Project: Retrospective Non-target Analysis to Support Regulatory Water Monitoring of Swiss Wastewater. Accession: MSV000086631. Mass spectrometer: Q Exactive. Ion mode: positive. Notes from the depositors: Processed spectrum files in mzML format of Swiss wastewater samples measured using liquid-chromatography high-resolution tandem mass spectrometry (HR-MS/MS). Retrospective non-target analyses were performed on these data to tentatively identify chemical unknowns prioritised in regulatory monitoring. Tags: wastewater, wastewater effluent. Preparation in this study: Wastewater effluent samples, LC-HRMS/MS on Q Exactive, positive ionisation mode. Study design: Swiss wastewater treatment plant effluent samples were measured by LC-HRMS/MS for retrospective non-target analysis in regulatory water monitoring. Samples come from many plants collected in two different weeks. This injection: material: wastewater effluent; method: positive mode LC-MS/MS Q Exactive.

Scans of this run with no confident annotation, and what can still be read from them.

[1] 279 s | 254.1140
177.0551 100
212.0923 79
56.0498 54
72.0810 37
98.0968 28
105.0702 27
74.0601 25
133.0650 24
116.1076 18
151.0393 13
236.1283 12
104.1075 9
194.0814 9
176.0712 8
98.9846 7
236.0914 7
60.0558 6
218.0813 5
Ranked ion formulas (unconfirmed): C11H16N3O4+ (83% of fragment height). Under C11H16N3O4+: fragments: 212.0923 C10H14NO4+, 194.0814 C10H12NO3+, 177.0551 C10H9O3+, 176.0712 C10H10NO2+, 151.0393 C8H7O3+, 133.0650 C9H9O+, 105.0702 C8H9+, 98.0968 C6H12N+, 74.0601 C3H8NO+, 72.0810 C4H10N+, 56.0498 C3H6N+.

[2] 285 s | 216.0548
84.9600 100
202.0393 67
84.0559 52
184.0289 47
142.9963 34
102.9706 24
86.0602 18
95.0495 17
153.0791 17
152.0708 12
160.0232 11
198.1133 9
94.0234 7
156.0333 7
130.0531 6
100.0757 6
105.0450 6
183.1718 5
Mass differences fit CH4O to 184.0289. Low-mass fragments fit 152.0708 C8H10NO2+, 105.0450 C6H5N2+, 100.0757 C5H10NO+, 95.0495 C6H7O+, 86.0602 C4H8NO+, 84.0559 C3H6N3+.

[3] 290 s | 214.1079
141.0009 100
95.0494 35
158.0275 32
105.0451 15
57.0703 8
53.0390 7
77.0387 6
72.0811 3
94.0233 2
Ion formula probably C10H16NO4+. This spectrum alone may not be enough to confirm it. Much of the strong signal is not assigned to this ion.

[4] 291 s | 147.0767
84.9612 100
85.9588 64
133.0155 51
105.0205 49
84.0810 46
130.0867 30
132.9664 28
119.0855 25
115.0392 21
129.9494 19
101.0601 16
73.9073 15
Ion formula probably C5H11N2O3+.

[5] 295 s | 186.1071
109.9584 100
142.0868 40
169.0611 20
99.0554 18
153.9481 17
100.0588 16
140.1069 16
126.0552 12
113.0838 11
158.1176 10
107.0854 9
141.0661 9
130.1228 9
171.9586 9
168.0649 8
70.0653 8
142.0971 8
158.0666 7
Ion formula probably C7H13N4O2+. What was isolated is the M+1 isotope of that ion.

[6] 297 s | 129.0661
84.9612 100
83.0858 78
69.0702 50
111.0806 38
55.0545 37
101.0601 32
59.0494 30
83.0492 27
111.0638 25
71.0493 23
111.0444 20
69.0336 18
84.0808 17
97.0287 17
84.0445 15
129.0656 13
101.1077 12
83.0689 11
The ion is C5H9N2O2+.

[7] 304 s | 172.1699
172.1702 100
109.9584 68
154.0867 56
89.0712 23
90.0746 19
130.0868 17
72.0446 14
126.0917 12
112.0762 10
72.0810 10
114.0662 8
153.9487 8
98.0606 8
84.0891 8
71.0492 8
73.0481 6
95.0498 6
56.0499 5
Ion formula probably C10H22NO+.

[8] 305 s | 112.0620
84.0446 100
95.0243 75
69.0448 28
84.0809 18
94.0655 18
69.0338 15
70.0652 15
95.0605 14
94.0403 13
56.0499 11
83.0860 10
The ion is C3H6N5+.

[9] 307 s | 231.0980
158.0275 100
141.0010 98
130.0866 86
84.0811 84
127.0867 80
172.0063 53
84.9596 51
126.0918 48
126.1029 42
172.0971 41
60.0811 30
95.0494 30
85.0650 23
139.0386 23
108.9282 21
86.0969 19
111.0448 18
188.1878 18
The ion is C9H15N2O5+. A better scan would help confirm this. Estimated probability 0.95.
Peak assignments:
172.0971 = C8H14NO3+ (CHNO2 lost)
139.0386 = C7H7O3+ (C2H8N2O2 lost)
130.0866 = C6H12NO2+ (C3H3NO3 lost)
127.0867 = C6H11N2O+ (C3H4O4 lost)
126.0918 = C7H12NO+ (C2H3NO4 lost)
111.0448 = C6H7O2+ (C3H8N2O3 lost)
95.0494 = C6H7O+ (C3H8N2O4 lost)
86.0969 = C5H12N+ (C4H3NO5 lost)
85.0650 = C5H9O+ (C4H6N2O4 lost)
84.0811 = C5H10N+ (C4H5NO5 lost)
60.0811 = C3H10N+ (C6H5NO5 lost)

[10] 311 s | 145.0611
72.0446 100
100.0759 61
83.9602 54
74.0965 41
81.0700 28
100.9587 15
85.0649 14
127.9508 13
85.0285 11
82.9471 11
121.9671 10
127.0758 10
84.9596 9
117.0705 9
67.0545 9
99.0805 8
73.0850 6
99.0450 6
The ion is C5H9N2O3+. A better scan would help confirm this. Much of the strong signal is not assigned to this ion.

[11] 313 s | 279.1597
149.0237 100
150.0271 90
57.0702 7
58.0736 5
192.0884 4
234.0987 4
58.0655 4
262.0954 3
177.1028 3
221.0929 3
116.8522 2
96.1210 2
[M+H]+ of C16H22O4; a weak lead is Dibutyl phthalate, CCCCOC(=O)c1ccccc1C(=O)OCCCC or something close to it. Class: Benzene and substituted derivatives. Estimated probability 0.61.
Peak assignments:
149.0237 = C8H5O3+ (C8H18O lost)
57.0702 = C4H9+
Chance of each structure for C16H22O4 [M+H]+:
11% Dibutyl phthalate, CCCCOC(=O)c1ccccc1C(=O)OCCCC
5% Diisobutyl phthalate, CC(C)COC(=O)c1ccccc1C(=O)OCC(C)C
4% Octyl hydrogen phthalate, CCCCCCCCOC(=O)c1ccccc1C(=O)O
80% not listed

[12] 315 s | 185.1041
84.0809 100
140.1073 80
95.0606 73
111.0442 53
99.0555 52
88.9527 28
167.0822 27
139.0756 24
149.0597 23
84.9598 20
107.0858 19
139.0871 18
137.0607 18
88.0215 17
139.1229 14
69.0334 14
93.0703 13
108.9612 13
Ion formula probably C7H13N4O2+.

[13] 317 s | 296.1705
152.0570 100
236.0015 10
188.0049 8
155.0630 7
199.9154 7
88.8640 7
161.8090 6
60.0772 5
Ion formula probably C12H26NO7+. A better scan would help confirm this. Much of the strong signal is not assigned to this ion.

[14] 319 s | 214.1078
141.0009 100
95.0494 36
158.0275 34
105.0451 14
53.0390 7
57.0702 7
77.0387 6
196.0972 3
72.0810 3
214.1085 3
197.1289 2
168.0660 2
Ion formula probably C10H16NO4+. This spectrum alone may not be enough to confirm it. Much of the strong signal is not assigned to this ion.

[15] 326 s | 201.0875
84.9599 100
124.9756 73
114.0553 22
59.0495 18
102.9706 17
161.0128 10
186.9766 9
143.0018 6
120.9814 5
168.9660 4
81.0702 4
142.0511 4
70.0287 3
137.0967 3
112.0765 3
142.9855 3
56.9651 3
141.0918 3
The ion is C8H13N2O4+. A better scan would help confirm this. Much of the strong signal is not assigned to this ion.

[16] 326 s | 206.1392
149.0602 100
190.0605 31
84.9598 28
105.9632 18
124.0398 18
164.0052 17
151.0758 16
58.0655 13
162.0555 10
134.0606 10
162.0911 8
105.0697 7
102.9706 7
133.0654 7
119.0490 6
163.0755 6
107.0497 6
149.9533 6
Ion formula probably C9H20NO4+. A better scan would help confirm this. Much of the strong signal is not assigned to this ion.

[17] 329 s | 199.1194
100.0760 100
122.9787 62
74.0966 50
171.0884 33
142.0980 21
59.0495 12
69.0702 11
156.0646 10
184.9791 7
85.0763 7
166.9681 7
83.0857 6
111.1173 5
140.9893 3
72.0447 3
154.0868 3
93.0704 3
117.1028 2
Likely formula C8H14N4O2 ([M+H]+, ion C8H15N4O2+). Estimated probability 0.86.
Peak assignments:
171.0884 = C6H11N4O2+ (C2H4 lost)
156.0646 = C5H8N4O2+•
142.0980 = C6H12N3O+ (C2H3NO lost)
100.0760 = C5H10NO+ (C3H5N3O lost)
85.0763 = C4H9N2+ (C4H6N2O2 lost)
83.0857 = C6H11+ (C2H4N4O2 lost)
74.0966 = C4H12N+ (C4H3N3O2 lost)
69.0702 = C5H9+ (C3H6N4O2 lost)
59.0495 = C3H7O+ (C5H8N4O lost)

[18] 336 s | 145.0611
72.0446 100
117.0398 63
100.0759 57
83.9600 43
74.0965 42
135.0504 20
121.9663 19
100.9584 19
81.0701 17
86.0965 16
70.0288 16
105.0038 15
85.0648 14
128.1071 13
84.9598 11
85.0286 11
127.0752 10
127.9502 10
The ion is C5H9N2O3+. A better scan would help confirm this. Much of the strong signal is not assigned to this ion.

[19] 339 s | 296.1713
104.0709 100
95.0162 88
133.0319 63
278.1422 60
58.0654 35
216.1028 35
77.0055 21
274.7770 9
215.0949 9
Low-mass fragments fit 104.0709 C4H10NO2+, 58.0654 C3H8N+.

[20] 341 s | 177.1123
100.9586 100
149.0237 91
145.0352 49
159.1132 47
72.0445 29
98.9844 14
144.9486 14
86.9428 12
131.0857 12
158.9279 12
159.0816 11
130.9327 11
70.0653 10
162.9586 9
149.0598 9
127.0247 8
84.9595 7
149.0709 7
Low-mass fragments fit 70.0653 C4H8N+.

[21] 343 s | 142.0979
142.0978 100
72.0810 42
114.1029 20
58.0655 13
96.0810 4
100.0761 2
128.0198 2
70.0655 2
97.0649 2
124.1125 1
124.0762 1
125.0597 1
Likely formula C6H11N3O ([M+H]+, ion C6H12N3O+). Estimated probability 0.89.
Peak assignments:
142.0978 = precursor
114.1029 = C5H12N3+ (CO lost)
100.0761 = C5H10NO+ (CH2N2 lost)
72.0810 = C4H10N+ (C2H2N2O lost)
70.0655 = C4H8N+ (C2H4N2O lost)
58.0655 = C3H8N+ (C3H4N2O lost)
Chance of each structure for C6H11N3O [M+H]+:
16% 2-imino-1,5,5-trimethylimidazolidin-4-one, CN1C(=N)NC(=O)C1(C)C
7% CC1C(=O)N(C)C(=N)N1C (in silico)
3% 2-amino-5-propan-2-yl-1H-imidazol-4-ol, CC(C)c1[nH]c(N)nc1O
74% not listed

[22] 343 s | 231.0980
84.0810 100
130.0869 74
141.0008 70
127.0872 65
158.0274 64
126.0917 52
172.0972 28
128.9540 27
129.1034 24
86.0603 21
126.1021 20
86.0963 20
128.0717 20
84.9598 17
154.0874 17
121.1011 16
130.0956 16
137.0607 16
The ion is C9H15N2O5+. A better scan would help confirm this. Estimated probability 0.95.
Peak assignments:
172.0972 = C8H14NO3+ (CHNO2 lost)
154.0874 = C8H12NO2+ (CH3NO3 lost)
137.0607 = C8H9O2+ (CH6N2O3 lost)
130.0869 = C6H12NO2+ (C3H3NO3 lost)
129.1034 = C6H13N2O+ (C3H2O4 lost)
128.0717 = C6H10NO2+ (C3H5NO3 lost)
127.0872 = C6H11N2O+ (C3H4O4 lost)
126.0917 = C7H12NO+ (C2H3NO4 lost)
86.0963 = C5H12N+ (C4H3NO5 lost)
86.0603 = C4H8NO+ (C5H7NO4 lost)
84.0810 = C5H10N+ (C4H5NO5 lost)

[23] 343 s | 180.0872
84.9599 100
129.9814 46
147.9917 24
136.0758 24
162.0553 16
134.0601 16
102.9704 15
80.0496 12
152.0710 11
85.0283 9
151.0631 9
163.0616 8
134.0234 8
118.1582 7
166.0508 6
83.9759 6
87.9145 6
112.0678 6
Low-mass fragments fit 163.0616 C7H7N4O+.

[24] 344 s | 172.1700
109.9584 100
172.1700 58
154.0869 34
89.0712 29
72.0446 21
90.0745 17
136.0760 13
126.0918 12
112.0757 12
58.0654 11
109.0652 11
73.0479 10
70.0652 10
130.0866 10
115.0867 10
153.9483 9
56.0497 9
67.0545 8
Ion formula probably C10H22NO+. Much of the strong signal is not assigned to this ion.

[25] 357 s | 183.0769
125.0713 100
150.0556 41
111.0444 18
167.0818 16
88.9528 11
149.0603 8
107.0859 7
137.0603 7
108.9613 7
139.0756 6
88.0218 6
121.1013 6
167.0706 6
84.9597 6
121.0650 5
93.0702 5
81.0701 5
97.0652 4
Likely formula C8H10N2O3 ([M+H]+, ion C8H11N2O3+). Estimated probability 0.84.
Peak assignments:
125.0713 = C6H9N2O+ (C2H2O2 lost)
111.0444 = C6H7O2+ (C2H4N2O lost)
93.0702 = C7H9+ (CH2N2O3 lost)
81.0701 = C6H9+ (C2H2N2O3 lost)
